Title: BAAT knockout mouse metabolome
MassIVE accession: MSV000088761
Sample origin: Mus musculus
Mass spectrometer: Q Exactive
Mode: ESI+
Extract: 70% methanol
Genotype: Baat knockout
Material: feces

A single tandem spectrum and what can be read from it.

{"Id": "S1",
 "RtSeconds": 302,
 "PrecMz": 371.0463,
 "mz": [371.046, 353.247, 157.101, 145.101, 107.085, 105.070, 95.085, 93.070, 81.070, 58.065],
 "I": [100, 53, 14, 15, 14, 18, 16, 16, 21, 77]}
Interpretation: Small ions: 157.101 C12H13+, 145.101 C11H13+, 107.085 C8H11+, 105.070 C8H9+, 95.085 C7H11+, 93.070 C7H9+, 81.070 C6H9+, 58.065 C3H8N+. No confident formula. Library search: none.
